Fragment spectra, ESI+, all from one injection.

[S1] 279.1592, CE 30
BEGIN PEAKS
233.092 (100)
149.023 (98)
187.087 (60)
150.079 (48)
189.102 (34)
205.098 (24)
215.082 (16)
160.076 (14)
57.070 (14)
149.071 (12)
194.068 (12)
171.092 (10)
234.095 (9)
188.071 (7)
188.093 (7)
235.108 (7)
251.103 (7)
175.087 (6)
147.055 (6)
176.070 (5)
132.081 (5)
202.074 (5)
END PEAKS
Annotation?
Ion formula probably C16H23O4+. tR 5.3 min.

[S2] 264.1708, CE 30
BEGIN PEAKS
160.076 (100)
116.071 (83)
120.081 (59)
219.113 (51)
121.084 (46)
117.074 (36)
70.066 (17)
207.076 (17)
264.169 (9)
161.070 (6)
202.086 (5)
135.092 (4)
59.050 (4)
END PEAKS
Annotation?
Ion formula probably C14H22N3O2+. Confidence 0.84. tR 5.3 min.
Assigned peaks: 59.050 = C3H7O+; 70.066 = C4H8N+; 116.071 = C5H10NO2+; 120.081 = C8H10N+; 135.092 = C8H11N2+; 160.076 = C10H10NO+; 219.113 = C12H15N2O2+; 264.169 = precursor
Structure candidates for C14H18N2O2 [M+NH4]+, most likely first: 4-AcO-DMT, CC(=O)Oc1cccc2[nH]cc(CCN(C)C)c12, p=6%; N-[2-(5-hydroxy-1H-indol-3-yl)ethyl]-2-methylpropanamide, CC(C)C(=O)NCCc1c[nH]c2ccc(O)cc12, p=4%; something else, p=90%

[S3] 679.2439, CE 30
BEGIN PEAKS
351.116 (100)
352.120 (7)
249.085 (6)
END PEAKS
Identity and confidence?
Likely formula C14H20N2O7 ([2M+Na]+, ion C28H40N4NaO14+). Another ion of the same compound would help confirm this. Confidence 0.89. tR 5.4 min.
Assigned peaks: 249.085 = C10H14N2NaO4+

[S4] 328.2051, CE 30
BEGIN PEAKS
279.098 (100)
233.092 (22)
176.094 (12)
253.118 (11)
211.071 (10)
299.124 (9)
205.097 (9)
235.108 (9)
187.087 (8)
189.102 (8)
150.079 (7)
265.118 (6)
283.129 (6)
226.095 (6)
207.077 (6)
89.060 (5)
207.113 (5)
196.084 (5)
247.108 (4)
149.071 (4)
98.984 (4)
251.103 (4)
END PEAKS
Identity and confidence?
Ion formula probably C14H31O8+. The selected precursor is its M+1 isotope peak. The spectrum may be mixed. tR 5.4 min.

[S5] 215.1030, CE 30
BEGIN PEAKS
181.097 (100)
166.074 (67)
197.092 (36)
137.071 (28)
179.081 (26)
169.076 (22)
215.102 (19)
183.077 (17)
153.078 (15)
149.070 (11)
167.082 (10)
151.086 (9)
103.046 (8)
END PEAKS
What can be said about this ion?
Ion formula probably C9H15N2O4+. Confidence 0.73. tR 5.4 min.
Assigned peaks: 137.071 = C7H9N2O+; 149.070 = C8H9N2O+; 151.086 = C8H11N2O+; 153.078 = C8H11NO2+•; 166.074 = C8H10N2O2+•; 167.082 = C8H11N2O2+; 179.081 = C9H11N2O2+; 183.077 = C8H11N2O3+; 197.092 = C9H13N2O3+; 215.102 = precursor

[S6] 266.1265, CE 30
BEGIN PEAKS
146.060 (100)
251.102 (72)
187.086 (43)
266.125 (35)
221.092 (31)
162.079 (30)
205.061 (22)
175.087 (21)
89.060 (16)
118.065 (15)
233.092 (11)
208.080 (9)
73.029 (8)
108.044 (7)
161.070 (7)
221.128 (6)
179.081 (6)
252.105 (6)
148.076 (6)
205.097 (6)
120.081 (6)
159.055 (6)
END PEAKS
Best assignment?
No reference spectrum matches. No formula scored well. Small ions: 120.081 C8H10N+, 118.065 C8H8N+, 108.044 C6H6NO+, 89.060 C4H9O2+, 73.029 C3H5O2+. Commonly read as 89.060 (polyethylene glycol unit), though other structures fit. tR 5.4 min.

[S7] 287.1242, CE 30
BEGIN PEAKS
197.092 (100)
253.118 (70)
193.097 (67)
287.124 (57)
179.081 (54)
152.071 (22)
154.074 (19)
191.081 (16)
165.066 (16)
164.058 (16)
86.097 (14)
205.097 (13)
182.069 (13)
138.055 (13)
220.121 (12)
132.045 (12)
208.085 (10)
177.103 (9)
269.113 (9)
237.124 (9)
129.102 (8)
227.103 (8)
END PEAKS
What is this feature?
Ion formula probably C12H19N2O6+. Another ion of the same compound would help confirm this. Confidence 0.59. tR 5.4 min.
Assigned peaks: 86.097 = C5H12N+; 129.102 = C6H13N2O+; 132.045 = C8H6NO+; 138.055 = C7H8NO2+; 152.071 = C8H10NO2+; 154.074 = C7H10N2O2+•; 164.058 = C8H8N2O2+•; 165.066 = C8H9N2O2+; 177.103 = C10H13N2O+; 179.081 = C9H11N2O2+; 182.069 = C8H10N2O3+•; 191.081 = C10H11N2O2+; 193.097 = C10H13N2O2+; 197.092 = C9H13N2O3+; 205.097 = C11H13N2O2+; 208.085 = C10H12N2O3+•; 227.103 = C10H15N2O4+; 269.113 = C12H17N2O5+; 287.124 = precursor

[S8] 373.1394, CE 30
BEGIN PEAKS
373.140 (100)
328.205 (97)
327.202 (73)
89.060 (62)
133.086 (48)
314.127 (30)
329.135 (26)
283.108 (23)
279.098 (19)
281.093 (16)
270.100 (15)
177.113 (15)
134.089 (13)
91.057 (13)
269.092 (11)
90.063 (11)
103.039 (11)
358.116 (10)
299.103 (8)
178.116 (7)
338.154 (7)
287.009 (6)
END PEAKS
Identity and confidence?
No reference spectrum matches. No formula scored well. Small ions: 103.039 C4H7O3+, 89.060 C4H9O2+. Commonly read as 89.060 (polyethylene glycol unit), though other structures fit. The spectrum may be mixed. tR 5.4 min.

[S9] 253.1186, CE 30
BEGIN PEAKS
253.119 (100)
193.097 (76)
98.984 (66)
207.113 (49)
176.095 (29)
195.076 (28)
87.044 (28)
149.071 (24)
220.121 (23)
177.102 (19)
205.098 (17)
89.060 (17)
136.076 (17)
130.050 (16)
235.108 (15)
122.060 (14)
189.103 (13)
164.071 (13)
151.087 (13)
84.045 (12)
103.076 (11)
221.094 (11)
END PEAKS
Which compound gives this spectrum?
Ion formula probably C12H17N2O4+. Confidence 0.55. tR 5.5 min.
Assigned peaks: 84.045 = C4H6NO+; 87.044 = C4H7O2+; 89.060 = C4H9O2+; 103.076 = C5H11O2+; 122.060 = C7H8NO+; 130.050 = C5H8NO3+; 136.076 = C8H10NO+; 149.071 = C8H9N2O+; 151.087 = C8H11N2O+; 164.071 = C9H10NO2+; 176.095 = C10H12N2O+•; 177.102 = C10H13N2O+; 189.103 = C11H13N2O+; 193.097 = C10H13N2O2+; 195.076 = C9H11N2O3+; 205.098 = C11H13N2O2+; 207.113 = C11H15N2O2+; 235.108 = C12H15N2O3+; 253.119 = precursor
Structure candidates for C12H16N2O4 [M+H]+, most likely first: CC(=O)C1(C)N(O)C(C)(C)C(c2ccco2)=[N+]1[O-], p=20%; something else, p=80%

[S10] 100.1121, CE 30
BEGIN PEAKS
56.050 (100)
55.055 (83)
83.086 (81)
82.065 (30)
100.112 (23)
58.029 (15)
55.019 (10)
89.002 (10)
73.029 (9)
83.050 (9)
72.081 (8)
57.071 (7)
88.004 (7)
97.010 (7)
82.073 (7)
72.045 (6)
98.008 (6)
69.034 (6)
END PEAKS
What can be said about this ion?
Likely formula C6H13N ([M+H]+, ion C6H14N+). A better scan would help confirm this. Confidence 0.93. The spectrum may be mixed. tR 5.5 min.
Assigned peaks: 55.055 = C4H7+; 56.050 = C3H6N+; 57.071 = C4H9+; 72.081 = C4H10N+; 83.086 = C6H11+; 100.112 = precursor
Structure candidates for C6H13N [M+H]+, most likely first: Cyclohexylamine, NC1CCCCC1, p=19%; 4-Methylpiperidine, CC1CCNCC1, p=8%; Hexamethyleneimine, C1CCCNCC1, p=3%; something else, p=70%

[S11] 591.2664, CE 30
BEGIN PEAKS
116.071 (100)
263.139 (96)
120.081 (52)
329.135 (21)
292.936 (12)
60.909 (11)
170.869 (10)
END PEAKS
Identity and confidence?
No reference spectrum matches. Ranked ion formulas (unconfirmed): C28H39N4O10+ (score 0.13, explains 76%). Small ions: 120.081 C8H10N+, 116.071 C5H10NO2+. Commonly read as 120.081 (phenylalanine immonium), though other structures fit. tR 5.5 min.

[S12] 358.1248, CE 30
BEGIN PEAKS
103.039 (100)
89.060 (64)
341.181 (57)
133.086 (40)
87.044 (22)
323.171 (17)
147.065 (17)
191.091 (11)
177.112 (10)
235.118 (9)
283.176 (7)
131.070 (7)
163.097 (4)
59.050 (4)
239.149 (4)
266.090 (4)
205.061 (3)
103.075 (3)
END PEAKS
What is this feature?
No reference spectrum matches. No formula scored well. Small ions: 131.070 C6H11O3+, 103.039 C4H7O3+, 89.060 C4H9O2+, 87.044 C4H7O2+. Commonly read as 89.060 (polyethylene glycol unit), though other structures fit. The spectrum may be mixed. tR 5.5 min.

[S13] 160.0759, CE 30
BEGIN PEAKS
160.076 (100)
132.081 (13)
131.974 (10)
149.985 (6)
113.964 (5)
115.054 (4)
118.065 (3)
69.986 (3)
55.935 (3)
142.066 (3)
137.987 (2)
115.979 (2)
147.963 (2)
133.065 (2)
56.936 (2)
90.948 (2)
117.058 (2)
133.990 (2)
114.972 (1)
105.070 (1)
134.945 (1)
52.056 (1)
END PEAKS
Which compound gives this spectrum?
The ion is C10H10NO+. Possibly formed in the source. tR 5.5 min.

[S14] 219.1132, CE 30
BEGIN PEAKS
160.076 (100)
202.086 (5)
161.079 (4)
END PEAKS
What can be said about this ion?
Likely N-Acetylserotonin, CC(=O)NCCc1c[nH]c2ccc(O)cc12 or a close isomer (C12H14N2O2, [M+H]+). Likely class: Indoles and derivatives. Confidence 0.80. tR 5.5 min.
Assigned peaks: 160.076 = C10H10NO+; 202.086 = C12H12NO2+
Structure candidates for C12H14N2O2 [M+H]+, most likely first: N-Acetylserotonin, CC(=O)NCCc1c[nH]c2ccc(O)cc12, p=36%; something else, p=64%

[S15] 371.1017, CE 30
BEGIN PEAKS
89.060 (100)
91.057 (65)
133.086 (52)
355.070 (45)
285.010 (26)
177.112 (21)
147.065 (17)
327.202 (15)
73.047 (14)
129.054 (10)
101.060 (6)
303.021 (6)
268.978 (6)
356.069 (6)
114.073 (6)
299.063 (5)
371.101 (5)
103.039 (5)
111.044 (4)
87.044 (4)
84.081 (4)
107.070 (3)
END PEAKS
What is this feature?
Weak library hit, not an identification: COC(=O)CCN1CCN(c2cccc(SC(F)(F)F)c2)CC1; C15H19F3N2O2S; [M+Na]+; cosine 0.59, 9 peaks. No formula scored well. Small ions: 129.054 C6H9O3+, 101.060 C5H9O2+, 89.060 C4H9O2+. Commonly read as 89.060 (polyethylene glycol unit), though other structures fit. tR 5.5 min.

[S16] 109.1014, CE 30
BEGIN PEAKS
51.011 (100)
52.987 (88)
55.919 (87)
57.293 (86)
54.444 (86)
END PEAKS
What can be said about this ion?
Ion formula probably C8H13+. Possibly formed in the source. Some main peaks are unassigned, so the spectrum may be mixed. tR 5.5 min.

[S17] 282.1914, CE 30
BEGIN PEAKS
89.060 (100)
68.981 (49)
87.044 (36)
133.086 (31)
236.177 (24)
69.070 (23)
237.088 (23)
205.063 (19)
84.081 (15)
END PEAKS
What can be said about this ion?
Ion formula probably C12H28NO6+. Confidence 0.71. tR 5.6 min.
Assigned peaks: 69.070 = C5H9+; 87.044 = C4H7O2+; 89.060 = C4H9O2+
Structure candidates, most likely first: 18-Crown-6, C1COCCOCCOCCOCCOCCO1 as [M+NH4]+, p=42%; 2-[2-[bis[2-(2-hydroxyethoxy)ethyl]amino]ethoxy]ethanol, OCCOCCN(CCOCCO)CCOCCO as [M+H]+, p=5%; something else, p=53%

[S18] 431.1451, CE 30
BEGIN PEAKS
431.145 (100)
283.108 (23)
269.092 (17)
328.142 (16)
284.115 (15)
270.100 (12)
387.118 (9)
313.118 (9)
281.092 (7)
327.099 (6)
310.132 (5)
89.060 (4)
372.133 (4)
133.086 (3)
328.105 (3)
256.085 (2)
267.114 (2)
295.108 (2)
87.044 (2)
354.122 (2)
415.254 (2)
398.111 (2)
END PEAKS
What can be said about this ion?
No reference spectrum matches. Ranked ion formulas (unconfirmed): C21H23N2O8+ (score 0.78, explains 97%). Top candidate: [M+H]+ of C21H22N2O8. Assuming C21H23N2O8+: fragment formulas: 387.118 C19H19N2O7+, 327.099 C17H15N2O5+, 313.118 C17H17N2O4+, 295.108 C17H15N2O3+, 283.108 C16H15N2O3+, 281.092 C16H13N2O3+, 269.092 C15H13N2O3+, 267.114 C16H15N2O2+, 89.060 C4H9O2+, 87.044 C4H7O2+. Mass differences fit C6H10O5 to 269.092. tR 5.6 min.

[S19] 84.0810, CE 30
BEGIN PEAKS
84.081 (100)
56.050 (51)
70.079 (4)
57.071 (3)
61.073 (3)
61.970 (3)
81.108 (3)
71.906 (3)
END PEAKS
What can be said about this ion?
Ion formula probably C5H10N+. Confidence 0.82. tR 5.6 min.
Assigned peaks: 56.050 = C3H6N+; 57.071 = C4H9+; 84.081 = precursor
Structure candidates for C5H9N [M+H]+, most likely first: Pentanenitrile, CCCCC#N, p=27%; 2-Methylbutyronitrile, CCC(C)C#N, p=9%; something else, p=64%

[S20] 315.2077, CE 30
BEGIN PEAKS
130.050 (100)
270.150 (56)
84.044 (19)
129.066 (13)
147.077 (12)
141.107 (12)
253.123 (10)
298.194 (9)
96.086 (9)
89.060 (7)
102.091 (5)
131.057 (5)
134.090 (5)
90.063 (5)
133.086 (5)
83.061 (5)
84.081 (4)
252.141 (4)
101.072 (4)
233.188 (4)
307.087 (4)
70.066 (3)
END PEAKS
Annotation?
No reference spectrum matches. No formula scored well. Mass differences fit C2H7N to 270.150. Small ions: 129.066 C5H9N2O2+, 102.091 C5H12NO+, 89.060 C4H9O2+, 84.044 C4H6NO+. Commonly read as 84.044 (glutamate or glutamine fragment), though other structures fit. tR 5.6 min.

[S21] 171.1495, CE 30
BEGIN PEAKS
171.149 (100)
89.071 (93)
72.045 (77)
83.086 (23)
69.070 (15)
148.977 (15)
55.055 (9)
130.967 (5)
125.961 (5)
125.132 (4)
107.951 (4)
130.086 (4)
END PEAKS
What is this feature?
Likely formula C9H18N2O ([M+H]+, ion C9H19N2O+). Confidence 0.89. tR 5.6 min.
Assigned peaks: 55.055 = C4H7+; 69.070 = C5H9+; 72.045 = C3H6NO+; 83.086 = C6H11+; 89.071 = C3H9N2O+; 171.149 = precursor
Structure candidates for C9H18N2O [M+H]+, most likely first: 3-Cyclohexyl-1,1-dimethylurea, CN(C)C(=O)NC1CCCCC1, p=28%; something else, p=72%

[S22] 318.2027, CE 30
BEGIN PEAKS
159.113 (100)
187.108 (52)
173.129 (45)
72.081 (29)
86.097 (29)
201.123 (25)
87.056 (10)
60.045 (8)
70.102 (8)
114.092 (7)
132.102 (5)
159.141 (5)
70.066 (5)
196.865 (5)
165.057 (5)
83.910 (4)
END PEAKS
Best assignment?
Tentatively Ser-Val-Leu, CC(C)CC(NC(=O)C(NC(=O)C(N)CO)C(C)C)C(=O)O or a related isomer (C14H27N3O5, [M+H]+). Likely class: Carboxylic acids and derivatives. Confidence 0.52. tR 5.6 min.
Assigned peaks: 60.045 = C2H6NO+; 70.066 = C4H8N+; 72.081 = C4H10N+; 86.097 = C5H12N+; 87.056 = C3H7N2O+; 114.092 = C6H12NO+; 132.102 = C6H14NO2+; 159.113 = C7H15N2O2+; 173.129 = C8H17N2O2+; 187.108 = C8H15N2O3+; 201.123 = C9H17N2O3+
Structure candidates for C14H27N3O5 [M+H]+, most likely first: Ser-Val-Ile, CCC(C)C(NC(=O)C(NC(=O)C(N)CO)C(C)C)C(=O)O, p=20%; Ser-Val-Leu, CC(C)CC(NC(=O)C(NC(=O)C(N)CO)C(C)C)C(=O)O, p=15%; Ser-Leu-Val, CC(C)CC(NC(=O)C(N)CO)C(=O)NC(C(=O)O)C(C)C, p=7%; something else, p=58%

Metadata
Acquired on: Thermo Scientific Q Exactive Plus
Repository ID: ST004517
